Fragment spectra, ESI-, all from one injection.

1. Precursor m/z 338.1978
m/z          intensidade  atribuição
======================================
59.0127      1410
94.0652      1700
107.0368     2571
125.0964     2300         C8H13O-
148.0762     5707         C9H10NO-
150.0919     2649         C9H12NO-
166.0869     960          C9H12NO2-
171.1023     9999         C9H15O3-
284.1664     1850         C18H22NO2-
302.1767     3139         C18H24NO3-
ID: Ion formula probably C18H28NO5-. Estimated probability 0.53. Energy setting: 27.5.

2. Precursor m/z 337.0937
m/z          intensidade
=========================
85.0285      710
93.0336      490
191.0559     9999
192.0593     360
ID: No formula scored well. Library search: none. Energy setting: 27.5.

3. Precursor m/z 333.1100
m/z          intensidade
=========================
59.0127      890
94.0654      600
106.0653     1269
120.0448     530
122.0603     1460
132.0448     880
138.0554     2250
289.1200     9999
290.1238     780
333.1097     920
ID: Neutral losses: CO2 to 289.1200. No formula scored well. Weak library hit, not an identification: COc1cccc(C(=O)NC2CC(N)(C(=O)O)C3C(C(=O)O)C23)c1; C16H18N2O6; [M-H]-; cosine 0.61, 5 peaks. Energy setting: 27.5.

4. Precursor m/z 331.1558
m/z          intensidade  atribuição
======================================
117.0338     570          C8H5O-
119.0495     1010         C8H7O-
133.0288     1400         C8H5O2-
134.0369     560          C8H6O2-•
135.0445     1250         C8H7O2-
145.0289     1420         C9H5O2-
161.0239     4929         C9H5O3-
163.0395     860          C9H7O3-
179.0345     570          C9H7O4-
331.1556     9999         C19H23O5- (precursor)
ID: Ion C19H23O5-, likely [M-H]- of C19H24O5; structure open. Estimated probability 0.72. Energy setting: 27.5.

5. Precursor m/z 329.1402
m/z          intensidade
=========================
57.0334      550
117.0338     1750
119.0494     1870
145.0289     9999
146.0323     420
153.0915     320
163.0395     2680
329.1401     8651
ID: No formula scored well. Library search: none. Energy setting: 27.5.

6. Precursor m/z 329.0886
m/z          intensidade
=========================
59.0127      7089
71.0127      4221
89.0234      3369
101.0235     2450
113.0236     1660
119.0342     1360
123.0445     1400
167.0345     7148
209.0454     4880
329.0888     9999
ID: No formula scored well. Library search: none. Energy setting: 27.5.

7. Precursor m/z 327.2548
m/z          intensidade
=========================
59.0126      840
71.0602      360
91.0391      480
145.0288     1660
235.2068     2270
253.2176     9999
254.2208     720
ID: Ranked ion formulas (unconfirmed): C19H35O4-, score 0.43. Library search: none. Energy setting: 27.5.

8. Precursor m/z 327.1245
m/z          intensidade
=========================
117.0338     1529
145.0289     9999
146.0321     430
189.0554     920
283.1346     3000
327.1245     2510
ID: Neutral losses: CO2 to 283.1346. No formula scored well. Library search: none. Energy setting: 27.5.

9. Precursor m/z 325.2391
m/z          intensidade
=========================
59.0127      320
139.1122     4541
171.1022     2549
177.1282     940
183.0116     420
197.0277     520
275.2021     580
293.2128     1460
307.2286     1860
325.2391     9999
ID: Neutral losses: H2O to 307.2286, CH4O to 293.2128. No formula scored well. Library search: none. Energy setting: 27.5.

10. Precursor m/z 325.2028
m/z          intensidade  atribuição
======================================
57.0333      810
59.0127      2390
71.0491      830
97.0287      690          C5H5O2-
109.0650     3669
169.1234     860          C10H17O2-
197.1181     6860         C11H17O3-
199.1339     760          C11H19O3-
211.1340     3549         C12H19O3-
325.2026     9999         C18H29O5- (precursor)
ID: Tentatively the lipid FA 18:3;O3 (C18H30O5, [M-H]-). Estimated probability 0.67. Energy setting: 27.5.

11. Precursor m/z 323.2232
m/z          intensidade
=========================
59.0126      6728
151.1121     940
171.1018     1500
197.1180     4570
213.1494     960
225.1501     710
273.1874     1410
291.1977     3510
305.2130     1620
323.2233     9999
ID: Neutral losses: H2O to 305.2130, CH4O to 291.1977. No formula scored well. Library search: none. Energy setting: 27.5.

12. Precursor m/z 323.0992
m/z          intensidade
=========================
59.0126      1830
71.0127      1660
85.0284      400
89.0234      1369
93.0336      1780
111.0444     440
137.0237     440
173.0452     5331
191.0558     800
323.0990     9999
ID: Ion C12H19O10-, likely [M-H]- of C12H20O10; structure open. Energy setting: 27.5.

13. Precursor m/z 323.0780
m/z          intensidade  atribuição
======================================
59.0126      330
135.0445     8310         C8H7O2-
136.0480     360
161.0238     350
179.0347     9999         C9H7O4-
180.0381     450
323.0774     450          C15H15O8- (precursor)
ID: Ion C15H15O8-, likely [M-H]- of C15H16O8; structure open. Estimated probability 0.80. Energy setting: 27.5.

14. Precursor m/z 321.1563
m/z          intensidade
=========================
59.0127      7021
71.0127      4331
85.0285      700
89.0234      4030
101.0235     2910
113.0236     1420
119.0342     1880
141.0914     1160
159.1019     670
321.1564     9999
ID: Ranked ion formulas (unconfirmed): C15H21N4O4-, score 0.12. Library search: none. Energy setting: 27.5.

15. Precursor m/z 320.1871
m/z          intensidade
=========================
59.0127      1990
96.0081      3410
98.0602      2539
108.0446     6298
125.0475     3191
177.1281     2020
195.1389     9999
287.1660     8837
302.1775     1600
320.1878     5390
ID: Ion C18H26NO4-, likely [M-H]- of C18H27NO4; structure open. Energy setting: 27.5.

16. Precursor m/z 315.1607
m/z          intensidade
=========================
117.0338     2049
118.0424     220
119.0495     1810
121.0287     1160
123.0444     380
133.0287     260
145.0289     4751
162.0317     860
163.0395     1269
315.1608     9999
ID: No formula scored well. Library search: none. Energy setting: 27.5.

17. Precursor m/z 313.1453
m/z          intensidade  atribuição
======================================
133.0289     1010         C8H5O2-
134.0368     3210         C8H6O2-•
135.0448     1110         C8H7O2-
137.0239     3110         C7H5O3-
139.0394     1110         C7H7O3-
161.0241     770          C9H5O3-
178.0270     2580         C9H6O4-•
179.0346     520          C9H7O4-
269.1555     730          C18H21O2-
313.1454     9999         C19H21O4- (precursor)
ID: Ion C19H21O4-, likely [M-H]- of C19H22O4; structure open. Estimated probability 0.87. Energy setting: 27.5.

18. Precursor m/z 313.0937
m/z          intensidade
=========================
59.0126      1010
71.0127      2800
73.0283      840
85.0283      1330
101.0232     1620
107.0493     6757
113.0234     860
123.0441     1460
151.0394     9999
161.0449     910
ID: Ranked ion formulas (unconfirmed): C15H13N4O4-, score 0.26. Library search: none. Energy setting: 27.5.

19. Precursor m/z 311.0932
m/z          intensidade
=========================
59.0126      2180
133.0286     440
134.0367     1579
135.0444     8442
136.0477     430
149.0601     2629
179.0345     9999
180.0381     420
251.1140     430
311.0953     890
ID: No formula scored well. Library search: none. Energy setting: 27.5.

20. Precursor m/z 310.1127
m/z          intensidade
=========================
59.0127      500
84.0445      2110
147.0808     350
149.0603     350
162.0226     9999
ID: No formula scored well. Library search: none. Energy setting: 27.5.

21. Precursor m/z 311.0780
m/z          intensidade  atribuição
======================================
71.0127      450
73.0284      340
89.0234      2330
131.0343     610          C5H7O4-
135.0445     2649         C8H7O2-
149.0450     9999         C5H9O5-
161.0242     390
179.0346     1789         C9H7O4-
ID: Tentatively CC(O)(C(=O)O)C(O)COC(=O)C=Cc1ccc(O)c(O)c1 or a related isomer (C14H16O8, [M-H]-). Estimated probability 0.62. Energy setting: 27.5.

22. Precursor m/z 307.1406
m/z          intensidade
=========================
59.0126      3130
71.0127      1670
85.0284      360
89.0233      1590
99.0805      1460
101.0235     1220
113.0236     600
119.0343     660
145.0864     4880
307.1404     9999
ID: Ranked ion formulas (unconfirmed): C14H19N4O4-, score 0.09. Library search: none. Energy setting: 27.5.

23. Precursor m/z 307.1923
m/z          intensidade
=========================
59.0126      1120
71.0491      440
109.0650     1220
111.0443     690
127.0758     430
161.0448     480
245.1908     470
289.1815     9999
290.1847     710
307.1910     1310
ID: Neutral losses: H2O to 289.1815. Ranked ion formulas (unconfirmed): C18H27O4-, score 0.86. Top candidate: [M-H]- of C18H28O4. Under C18H27O4-: peaks explained: 289.1815 C18H25O3-, 245.1908 C17H25O-, 127.0758 C7H11O2-. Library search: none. Energy setting: 27.5.

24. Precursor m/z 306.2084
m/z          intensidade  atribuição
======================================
59.0126      540
71.0126      220
161.0450     220
197.1184     320          C11H17O3-
211.1330     300
244.2070     380          C17H26N-
260.1658     250          C16H22NO2-
276.2098     990
288.1973     1230         C18H26NO2-
306.2081     9999         C18H28NO3- (precursor)
ID: Ion formula probably C18H28NO3-. Estimated probability 0.79. Energy setting: 27.5.

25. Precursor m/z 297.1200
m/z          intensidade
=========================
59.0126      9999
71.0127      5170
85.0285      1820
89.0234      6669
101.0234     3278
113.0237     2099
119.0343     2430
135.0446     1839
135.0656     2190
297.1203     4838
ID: Ranked ion formulas (unconfirmed): C12H17N4O5-, score 0.60. Top candidate: [M-H]- of C12H18N4O5. Under C12H17N4O5-: fragments: 135.0656 C5H11O4-, 135.0446 C8H7O2-, 119.0343 C4H7O4-. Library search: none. Energy setting: 27.5.

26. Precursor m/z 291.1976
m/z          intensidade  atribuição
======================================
57.0335      180
59.0126      280
111.0807     390          C7H11O-
121.1015     930          C9H13-
125.0966     430          C8H13O-
145.0289     140          C9H5O2-
185.1180     1080         C10H17O3-
195.1390     310          C12H19O2-
197.1183     250          C11H17O3-
291.1974     9999         C18H27O3- (precursor)
ID: Likely the lipid FA 18:4;O (C18H28O3, [M-H]-). Estimated probability 0.78. Energy setting: 27.5.

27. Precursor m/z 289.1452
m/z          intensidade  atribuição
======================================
59.0126      680
133.0289     1330         C8H5O2-
134.0368     1070         C8H6O2-•
135.0445     6010         C8H7O2-
137.0238     920          C7H5O3-
139.0394     360          C7H7O3-
161.0239     2209         C9H5O3-
178.9988     310
179.0346     2900         C9H7O4-
289.1453     9999         C17H21O4- (precursor)
ID: Ion formula probably C17H21O4-. Estimated probability 0.74. Energy setting: 27.5.

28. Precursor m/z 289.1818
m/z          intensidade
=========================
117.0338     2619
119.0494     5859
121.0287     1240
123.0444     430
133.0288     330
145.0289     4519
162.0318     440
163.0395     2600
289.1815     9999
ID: No formula scored well. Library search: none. Energy setting: 27.5.

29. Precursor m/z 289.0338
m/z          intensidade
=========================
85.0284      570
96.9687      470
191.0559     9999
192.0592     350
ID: Ranked ion formulas (unconfirmed): C7H14O10P-, score 0.19. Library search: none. Energy setting: 27.5.

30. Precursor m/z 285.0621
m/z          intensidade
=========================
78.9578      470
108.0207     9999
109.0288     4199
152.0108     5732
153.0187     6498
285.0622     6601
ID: Fragments with one fitting formula: 108.0207 C4H2N3O-. Ranked ion formulas (unconfirmed): C13H9N4O4-, score 0.08. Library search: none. Energy setting: 27.5.

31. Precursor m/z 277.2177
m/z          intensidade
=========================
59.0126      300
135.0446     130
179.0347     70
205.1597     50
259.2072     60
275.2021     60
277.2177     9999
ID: Ion formula C18H29O2-; adduct and structure open. Energy setting: 27.5.

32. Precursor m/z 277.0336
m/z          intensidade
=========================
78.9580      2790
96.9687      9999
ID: Ion formula C6H14O10P-; adduct and structure open. Energy setting: 27.5.

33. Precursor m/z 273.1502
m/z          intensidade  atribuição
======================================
106.0415     2220
107.0495     1590         C7H7O-
119.0495     320          C8H7O-
138.0316     680          C7H6O3-•
150.0318     310
159.0812     200          C11H11O-
182.0218     460
229.1599     3549         C16H21O-
230.1631     290
273.1501     9999         C17H21O3- (precursor)
ID: Tentatively 3-geranyl-4-hydroxybenzoate, CC(C)=CCCC(C)=CCc1cc(C(=O)O)ccc1O or a related isomer (C17H22O3, [M-H]-). Class: Prenol lipids. Estimated probability 0.51. Energy setting: 27.5.
Possible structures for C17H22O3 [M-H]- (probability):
- 3-geranyl-4-hydroxybenzoate, CC(C)=CCCC(C)=CCc1cc(C(=O)O)ccc1O 0.10
- 3-[(2E)-3,7-dimethylocta-2,6-dienyl]-2-hydroxybenzoic acid, CC(C)=CCCC(C)=CCc1cccc(C(=O)O)c1O 0.07
- other 0.83

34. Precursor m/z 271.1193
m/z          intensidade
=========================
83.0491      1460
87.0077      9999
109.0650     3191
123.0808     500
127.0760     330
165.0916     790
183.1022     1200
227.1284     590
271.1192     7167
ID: Ion formula probably C13H19O6-. The call may need more than this one scan. Energy setting: 27.5.

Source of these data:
Organism listed for the study: Michelia maudiae
Mass spectrometer: Q Exactive
Data set: Reference metabolome of Michelia maudiae, several tissues, redundant spectra removed
